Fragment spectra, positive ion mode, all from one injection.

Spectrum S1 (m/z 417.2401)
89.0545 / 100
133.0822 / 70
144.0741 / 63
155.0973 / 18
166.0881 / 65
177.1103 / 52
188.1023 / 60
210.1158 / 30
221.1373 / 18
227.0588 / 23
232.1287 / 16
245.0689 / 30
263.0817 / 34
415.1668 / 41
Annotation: Unknown. Retention 2.8 min.

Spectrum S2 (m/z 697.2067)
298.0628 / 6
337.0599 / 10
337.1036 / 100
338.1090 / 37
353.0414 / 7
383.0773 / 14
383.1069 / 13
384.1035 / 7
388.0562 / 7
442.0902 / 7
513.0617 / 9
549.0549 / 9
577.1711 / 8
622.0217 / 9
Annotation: Ranked ion formulas (unconfirmed): C30H37N2O17+ (score 0.08, explains 84%). Retention 1.8 min.

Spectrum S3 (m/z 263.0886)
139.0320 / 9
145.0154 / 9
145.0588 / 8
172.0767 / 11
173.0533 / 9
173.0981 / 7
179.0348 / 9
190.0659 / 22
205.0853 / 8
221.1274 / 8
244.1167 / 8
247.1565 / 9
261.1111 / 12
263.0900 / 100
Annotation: Small ions: 145.0588 C5H9N2O3+. Retention 2.5 min.

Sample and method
Organism: Homo sapiens
Instrument: maXis
Study design: Pilot drug metabolism study in healthy human volunteers who received drugs used for CYP phenotype measurement. Urine, fecal and skin samples were collected and analysed by LC-MS, with blood samples at timed points after dosing.
Sample: clinical group: healthy; material: skin
Dataset: DrugMetabolism
Keywords: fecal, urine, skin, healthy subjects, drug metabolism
